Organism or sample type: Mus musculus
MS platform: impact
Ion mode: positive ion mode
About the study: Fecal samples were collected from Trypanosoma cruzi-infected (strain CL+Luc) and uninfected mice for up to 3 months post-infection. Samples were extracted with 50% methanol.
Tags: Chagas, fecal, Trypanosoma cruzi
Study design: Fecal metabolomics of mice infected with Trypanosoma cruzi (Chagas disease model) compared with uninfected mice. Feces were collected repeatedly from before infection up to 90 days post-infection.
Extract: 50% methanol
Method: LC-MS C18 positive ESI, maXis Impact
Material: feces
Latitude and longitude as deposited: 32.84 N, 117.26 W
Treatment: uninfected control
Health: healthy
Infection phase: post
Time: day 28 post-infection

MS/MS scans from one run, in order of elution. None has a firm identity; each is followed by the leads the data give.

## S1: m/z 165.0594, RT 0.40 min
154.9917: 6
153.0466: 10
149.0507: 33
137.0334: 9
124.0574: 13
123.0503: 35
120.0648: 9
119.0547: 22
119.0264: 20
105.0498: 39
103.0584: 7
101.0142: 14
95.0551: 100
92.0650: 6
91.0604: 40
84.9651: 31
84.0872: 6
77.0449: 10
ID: Precursor loses CH2O2 to 119.0547. Formula: undetermined. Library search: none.

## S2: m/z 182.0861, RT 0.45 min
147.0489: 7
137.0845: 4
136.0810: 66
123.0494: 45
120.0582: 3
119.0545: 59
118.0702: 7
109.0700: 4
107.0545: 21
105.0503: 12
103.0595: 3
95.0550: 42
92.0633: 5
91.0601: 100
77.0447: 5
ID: Precursor loses CH2O2 to 136.0810, C2H5NO2 to 107.0545. Formula: undetermined. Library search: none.

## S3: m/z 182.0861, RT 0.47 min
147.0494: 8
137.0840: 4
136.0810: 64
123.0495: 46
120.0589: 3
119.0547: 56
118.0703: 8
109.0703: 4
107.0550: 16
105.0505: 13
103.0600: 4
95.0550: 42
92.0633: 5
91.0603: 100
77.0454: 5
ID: Precursor loses CH2O2 to 136.0810, C2H5NO2 to 107.0550. Formula: undetermined. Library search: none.

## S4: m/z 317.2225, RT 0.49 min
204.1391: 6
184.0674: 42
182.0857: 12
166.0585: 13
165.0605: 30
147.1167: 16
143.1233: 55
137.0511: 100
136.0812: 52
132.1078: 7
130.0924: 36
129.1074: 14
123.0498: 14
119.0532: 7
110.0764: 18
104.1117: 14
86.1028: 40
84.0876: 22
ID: Ion formula probably C14H29N4O4+. A better scan would help confirm this. Much of the strong signal is not assigned to this ion.

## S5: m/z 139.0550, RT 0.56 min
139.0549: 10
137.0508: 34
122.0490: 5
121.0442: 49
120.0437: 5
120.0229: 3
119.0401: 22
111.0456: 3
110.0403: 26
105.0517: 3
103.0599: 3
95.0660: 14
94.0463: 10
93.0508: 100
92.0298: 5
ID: Precursor loses H2O to 121.0442, CO2 to 95.0660. Formula: undetermined. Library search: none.

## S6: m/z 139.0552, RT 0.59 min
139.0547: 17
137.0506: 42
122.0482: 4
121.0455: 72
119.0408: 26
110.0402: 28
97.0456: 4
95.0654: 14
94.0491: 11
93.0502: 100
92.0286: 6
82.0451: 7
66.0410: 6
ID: Precursor loses H2O to 121.0455, CO2 to 95.0654, CH2O2 to 93.0502. Formula: undetermined. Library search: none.

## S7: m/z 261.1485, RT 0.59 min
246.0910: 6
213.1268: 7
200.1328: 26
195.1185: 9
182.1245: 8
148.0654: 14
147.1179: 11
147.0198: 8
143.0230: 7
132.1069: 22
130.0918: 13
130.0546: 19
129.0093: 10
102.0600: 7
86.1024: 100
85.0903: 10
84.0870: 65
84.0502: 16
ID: Precursor loses C5H7NO3 to 132.1069. Small ions: 147.1179 C11H15+. Formula: undetermined. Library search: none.

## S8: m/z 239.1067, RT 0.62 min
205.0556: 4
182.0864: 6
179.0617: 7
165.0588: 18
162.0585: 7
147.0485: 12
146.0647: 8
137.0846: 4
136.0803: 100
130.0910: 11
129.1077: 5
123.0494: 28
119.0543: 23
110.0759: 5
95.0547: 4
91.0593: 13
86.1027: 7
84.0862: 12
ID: Tentative formulas, best first: C8H19N2O4S+ 0.56. Top candidate: [M+H]+ of C8H18N2O4S. If C8H19N2O4S+: fragments: 182.0864 C6H16NO3S+, 165.0588 C6H13O3S+, 162.0585 C6H12NO2S+, 147.0485 C6H11O2S+, 146.0647 C6H12NOS+, 136.0803 C5H14NOS+, 123.0494 C4H11O2S+, 119.0543 C5H11OS+, 91.0593 C4H11S+. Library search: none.

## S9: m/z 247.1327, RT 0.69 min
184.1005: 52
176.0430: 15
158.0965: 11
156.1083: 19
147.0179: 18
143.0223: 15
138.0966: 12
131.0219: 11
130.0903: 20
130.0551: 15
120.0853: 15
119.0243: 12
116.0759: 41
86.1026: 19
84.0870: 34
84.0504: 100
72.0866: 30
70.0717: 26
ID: Ion formula probably C15H19O3+. This spectrum alone may not be enough to confirm it. Much of the strong signal is not assigned to this ion.

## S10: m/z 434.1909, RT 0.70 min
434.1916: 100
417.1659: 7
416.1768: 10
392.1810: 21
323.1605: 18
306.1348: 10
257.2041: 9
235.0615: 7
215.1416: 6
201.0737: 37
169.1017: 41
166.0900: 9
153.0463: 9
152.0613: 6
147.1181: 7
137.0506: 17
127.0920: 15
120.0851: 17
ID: Ion C17H32N5O4S2+, likely [M+H]+ of C17H31N5O4S2; structure open. A better scan would help confirm this.
Peak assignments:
- 434.1916 = C17H32N5O4S2+ precursor
- 417.1659 = C17H29N4O4S2+ (loss of NH3)
- 392.1810 = C15H30N5O3S2+ (loss of C2H2O)
- 323.1605 = C12H27N4O2S2+
- 306.1348 = C12H24N3O2S2+
- 257.2041 = C14H29N2S+
- 215.1416 = C10H19N2O3+
- 201.0737 = C13H13S+
- 169.1017 = C13H13+
- 166.0900 = C6H16NO2S+
- 147.1181 = C11H15+
- 120.0851 = C5H14NS+

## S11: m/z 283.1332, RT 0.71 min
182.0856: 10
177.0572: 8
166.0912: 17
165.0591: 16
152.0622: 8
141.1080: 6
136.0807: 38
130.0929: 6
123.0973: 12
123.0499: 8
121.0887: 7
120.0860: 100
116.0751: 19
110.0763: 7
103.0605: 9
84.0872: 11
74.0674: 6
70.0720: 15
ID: Ion formula probably C13H19N2O5+.

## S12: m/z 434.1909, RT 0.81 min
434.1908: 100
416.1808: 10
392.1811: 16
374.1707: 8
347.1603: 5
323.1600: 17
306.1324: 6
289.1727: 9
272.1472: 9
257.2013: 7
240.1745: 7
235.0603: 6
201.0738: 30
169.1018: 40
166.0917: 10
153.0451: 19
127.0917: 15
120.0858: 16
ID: Ion C17H32N5O4S2+, likely [M+H]+ of C17H31N5O4S2; structure open. A better scan would help confirm this.
Peak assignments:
- 434.1908 = C17H32N5O4S2+ precursor
- 416.1808 = C17H30N5O3S2+ (loss of H2O)
- 392.1811 = C15H30N5O3S2+ (loss of C2H2O)
- 374.1707 = C15H28N5O2S2+ (loss of C2H4O2)
- 347.1603 = C14H27N4O2S2+ (loss of C3H5NO2)
- 323.1600 = C12H27N4O2S2+
- 306.1324 = C12H24N3O2S2+
- 289.1727 = C12H25N4O2S+
- 201.0738 = C13H13S+
- 169.1018 = C13H13+
- 166.0917 = C6H16NO2S+
- 120.0858 = C5H14NS+

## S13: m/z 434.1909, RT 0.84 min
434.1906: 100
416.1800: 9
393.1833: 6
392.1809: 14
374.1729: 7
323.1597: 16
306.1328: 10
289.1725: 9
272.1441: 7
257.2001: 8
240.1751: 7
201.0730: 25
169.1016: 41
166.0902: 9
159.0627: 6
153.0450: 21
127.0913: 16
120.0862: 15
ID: Ion C17H32N5O4S2+, likely [M+H]+ of C17H31N5O4S2; structure open. A better scan would help confirm this.
Peak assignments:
- 434.1906 = C17H32N5O4S2+ precursor
- 416.1800 = C17H30N5O3S2+ (loss of H2O)
- 392.1809 = C15H30N5O3S2+ (loss of C2H2O)
- 374.1729 = C15H28N5O2S2+ (loss of C2H4O2)
- 323.1597 = C12H27N4O2S2+
- 306.1328 = C12H24N3O2S2+
- 289.1725 = C12H25N4O2S+
- 272.1441 = C12H22N3O2S+
- 169.1016 = C13H13+
- 166.0902 = C6H16NO2S+
- 120.0862 = C5H14NS+

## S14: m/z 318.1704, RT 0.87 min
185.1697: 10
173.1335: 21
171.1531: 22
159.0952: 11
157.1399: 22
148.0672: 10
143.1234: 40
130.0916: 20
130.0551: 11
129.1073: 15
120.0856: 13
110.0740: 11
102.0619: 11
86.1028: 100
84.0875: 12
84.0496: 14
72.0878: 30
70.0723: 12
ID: Ion formula probably C13H24N3O6+. A better scan would help confirm this. Much of the strong signal is not assigned to this ion.

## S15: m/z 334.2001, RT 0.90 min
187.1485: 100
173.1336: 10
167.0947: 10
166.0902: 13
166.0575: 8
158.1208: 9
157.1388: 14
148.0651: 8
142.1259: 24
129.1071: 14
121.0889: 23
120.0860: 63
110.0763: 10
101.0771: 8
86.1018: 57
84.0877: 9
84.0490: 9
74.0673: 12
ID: Ion formula probably C14H28N3O6+. A better scan would help confirm this. Much of the strong signal is not assigned to this ion.
